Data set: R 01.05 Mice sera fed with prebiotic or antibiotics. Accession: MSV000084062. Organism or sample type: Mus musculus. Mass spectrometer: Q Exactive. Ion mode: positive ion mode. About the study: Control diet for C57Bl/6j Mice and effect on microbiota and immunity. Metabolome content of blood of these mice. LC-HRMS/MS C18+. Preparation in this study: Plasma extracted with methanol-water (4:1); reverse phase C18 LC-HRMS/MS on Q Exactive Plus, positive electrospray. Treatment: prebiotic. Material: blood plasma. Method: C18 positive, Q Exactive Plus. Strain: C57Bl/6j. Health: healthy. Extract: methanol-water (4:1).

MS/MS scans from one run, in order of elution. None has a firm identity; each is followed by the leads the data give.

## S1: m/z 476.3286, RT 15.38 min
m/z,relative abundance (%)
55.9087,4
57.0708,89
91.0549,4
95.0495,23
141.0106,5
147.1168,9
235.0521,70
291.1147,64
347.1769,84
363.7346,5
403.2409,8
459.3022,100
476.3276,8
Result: Best ion formula, uncertain: C28H47NO3P+.
Fragment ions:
57.0708 C4H9+
91.0549 C7H7+
147.1168 C11H15+
235.0521 C12H12O3P+
291.1147 C16H20O3P+
403.2409 C24H36O3P+ (C4H11N lost)
459.3022 C28H44O3P+ (NH3 lost)
476.3276 C28H47NO3P+ (precursor)

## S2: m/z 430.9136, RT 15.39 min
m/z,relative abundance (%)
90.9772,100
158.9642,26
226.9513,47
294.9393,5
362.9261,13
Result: Reads as inorganic or metal-containing ion.

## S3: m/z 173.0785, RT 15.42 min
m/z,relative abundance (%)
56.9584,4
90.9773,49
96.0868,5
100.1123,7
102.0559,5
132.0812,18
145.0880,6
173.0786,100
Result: Low-mass fragments fit 102.0559 C4H8NO2+. No formula scored well. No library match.

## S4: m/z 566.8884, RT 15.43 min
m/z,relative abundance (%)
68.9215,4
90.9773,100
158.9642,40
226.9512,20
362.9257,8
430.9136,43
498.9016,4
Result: Reads as inorganic or metal-containing ion.

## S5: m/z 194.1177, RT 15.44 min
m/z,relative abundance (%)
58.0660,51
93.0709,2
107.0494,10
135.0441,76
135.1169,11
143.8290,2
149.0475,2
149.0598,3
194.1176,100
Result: Tentatively (4-carboxyphenyl)methyl-trimethylazanium, C[N+](C)(C)Cc1ccc(C(=O)O)cc1 (C11H16NO2, [M]+).
Fragment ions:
58.0660 C3H8N+
107.0494 C7H7O+ (C4H9NO lost)
135.0441 C8H7O2+ (C3H9N lost)
135.1169 C10H15+ (CHNO2 lost)
194.1176 C11H16NO2+ (precursor)
Structure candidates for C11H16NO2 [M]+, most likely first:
(4-carboxyphenyl)methyl-trimethylazanium, C[N+](C)(C)Cc1ccc(C(=O)O)cc1: 57%
(3-carboxyphenyl)methyl-trimethylazanium, C[N+](C)(C)Cc1cccc(C(=O)O)c1: 6%
none of these: 37%

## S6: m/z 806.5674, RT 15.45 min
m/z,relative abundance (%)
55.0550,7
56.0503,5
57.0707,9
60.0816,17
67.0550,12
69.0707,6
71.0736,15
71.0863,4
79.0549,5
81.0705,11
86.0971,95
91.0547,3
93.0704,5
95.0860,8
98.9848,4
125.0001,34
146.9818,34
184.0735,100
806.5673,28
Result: Probably PC 38:6, C46H80NO8P, as [M+H]+.
Fragment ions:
55.0550 C4H7+
56.0503 C3H6N+
57.0707 C4H9+
60.0816 C3H10N+
67.0550 C5H7+
69.0707 C5H9+
79.0549 C6H7+
81.0705 C6H9+
86.0971 C5H12N+
93.0704 C7H9+
95.0860 C7H11+
98.9848 H4O4P+
125.0001 C2H6O4P+
184.0735 C5H15NO4P+
806.5673 C46H81NO8P+ (precursor)

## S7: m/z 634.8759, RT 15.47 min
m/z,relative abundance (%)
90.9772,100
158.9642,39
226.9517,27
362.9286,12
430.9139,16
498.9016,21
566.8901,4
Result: Reads as inorganic or metal-containing ion.

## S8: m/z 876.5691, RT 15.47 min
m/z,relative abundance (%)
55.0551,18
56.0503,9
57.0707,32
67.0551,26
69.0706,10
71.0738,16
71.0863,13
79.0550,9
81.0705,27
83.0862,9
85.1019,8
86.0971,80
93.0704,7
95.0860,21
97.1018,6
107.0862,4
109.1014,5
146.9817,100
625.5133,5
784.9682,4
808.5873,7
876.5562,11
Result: Low-mass fragments fit 109.1014 C8H13+, 97.1018 C7H13+, 95.0860 C7H11+, 93.0704 C7H9+, 86.0971 C5H12N+, 85.1019 C6H13+, 83.0862 C6H11+, 81.0705 C6H9+, 79.0550 C6H7+, 71.0863 C5H11+, 69.0706 C5H9+, 67.0551 C5H7+, 57.0707 C4H9+, 56.0503 C3H6N+, 55.0551 C4H7+. No formula scored well. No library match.
